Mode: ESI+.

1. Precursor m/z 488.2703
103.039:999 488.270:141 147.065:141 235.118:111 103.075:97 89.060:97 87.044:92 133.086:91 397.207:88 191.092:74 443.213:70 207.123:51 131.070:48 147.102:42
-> Likely formula C20H38O12 ([M+NH4]+, ion C20H42NO12+). Class: Carboxylic acids and derivatives. Retention time: 4.1 min.
Possible structures for C20H38O12 [M+NH4]+ (probability): CCOC(=O)COCCOCCOCCOCCOCCOCCOCCOCC(=O)O (in silico): 0.15; COC(=O)CCOCCOCCOCCOCCOCCOCCOCCOCC(=O)O: 0.13; COC(=O)COCCOCCOCCOCCOCCOCCOCCOCC(=O)OC: 0.04; CC(=O)OCCOCCOCCOCCOCCOCCOCCOCCOCC(=O)O: 0.03; not listed: 0.65
Peak assignments: 87.044: C4H7O2+; 89.060: C4H9O2+; 103.039: C4H7O3+; 103.075: C5H11O2+; 131.070: C6H11O3+; 147.065: C6H11O4+; 147.102: C7H15O3+; 191.092: C8H15O5+; 207.123: C9H19O5+; 235.118: C10H19O6+; 397.207: C17H33O10+ (loss of C3H9NO2); 443.213: C18H35O12+ (loss of C2H7N); 488.270: C20H42NO12+ precursor

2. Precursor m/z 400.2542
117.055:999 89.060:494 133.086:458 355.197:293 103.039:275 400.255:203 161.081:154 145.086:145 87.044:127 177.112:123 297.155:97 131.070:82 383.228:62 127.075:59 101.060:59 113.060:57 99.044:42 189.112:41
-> Likely formula C17H34O9 ([M+NH4]+, ion C17H38NO9+). Class: Carboxylic acids and derivatives. Retention time: 4.1 min.
Possible structures for C17H34O9 [M+NH4]+ (probability): CCOCCOCCOCCOCCOCCOCCOCC(=O)OC: 0.50; CCOC(=O)CCOCCOCCOCCOCCOCCOCCO: 0.14; not listed: 0.36
Peak assignments: 87.044: C4H7O2+; 89.060: C4H9O2+; 99.044: C5H7O2+; 101.060: C5H9O2+; 103.039: C4H7O3+; 113.060: C6H9O2+; 117.055: C5H9O3+; 127.075: C7H11O2+; 131.070: C6H11O3+; 145.086: C7H13O3+; 161.081: C7H13O4+; 177.112: C8H17O4+; 189.112: C9H17O4+; 297.155: C12H25O8+ (loss of C5H13NO); 355.197: C15H31O9+ (loss of C2H7N); 383.228: C17H35O9+ (loss of NH3); 400.255: C17H38NO9+ precursor

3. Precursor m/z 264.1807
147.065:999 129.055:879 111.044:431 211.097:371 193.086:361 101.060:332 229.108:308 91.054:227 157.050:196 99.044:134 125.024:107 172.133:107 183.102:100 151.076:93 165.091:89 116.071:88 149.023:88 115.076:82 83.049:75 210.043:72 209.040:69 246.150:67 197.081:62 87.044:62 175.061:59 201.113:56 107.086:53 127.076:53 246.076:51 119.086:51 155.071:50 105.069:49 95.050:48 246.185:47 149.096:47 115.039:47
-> Likely formula C12H22O5 ([M+NH4]+, ion C12H26NO5+). Retention time: 4.2 min.
Peak assignments: 83.049: C5H7O+ (loss of C7H19NO4); 87.044: C4H7O2+ (loss of C8H19NO3); 91.054: C7H7+ (loss of C5H19NO5); 95.050: C6H7O+ (loss of C6H19NO4); 99.044: C5H7O2+ (loss of C7H19NO3); 101.060: C5H9O2+ (loss of C7H17NO3); 105.069: C8H9+ (loss of C4H17NO5); 107.086: C8H11+ (loss of C4H15NO5); 111.044: C6H7O2+ (loss of C6H19NO3); 115.039: C5H7O3+ (loss of C7H19NO2); 115.076: C6H11O2+ (loss of C6H15NO3); 119.086: C9H11+ (loss of C3H15NO5); 125.024: C6H5O3+ (loss of C6H21NO2); 127.076: C7H11O2+ (loss of C5H15NO3); 129.055: C6H9O3+ (loss of C6H17NO2); 147.065: C6H11O4+ (loss of C6H15NO); 149.096: C10H13O+ (loss of C2H13NO4); 151.076: C9H11O2+ (loss of C3H15NO3); 165.091: C10H13O2+ (loss of C2H13NO3); 172.133: C9H18NO2+ (loss of C3H8O3); 183.102: C10H15O3+ (loss of C2H11NO2); 201.113: C10H17O4+ (loss of C2H9NO)

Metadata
Source given for the study: environmental samples
Instrument: Q Exactive
Study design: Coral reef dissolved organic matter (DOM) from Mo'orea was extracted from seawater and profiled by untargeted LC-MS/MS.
Method: Q Exactive LC-MS/MS, PPL extract
Material: seawater DOM (PPL extract)
Setting: coral reef, Mo'orea
Dataset: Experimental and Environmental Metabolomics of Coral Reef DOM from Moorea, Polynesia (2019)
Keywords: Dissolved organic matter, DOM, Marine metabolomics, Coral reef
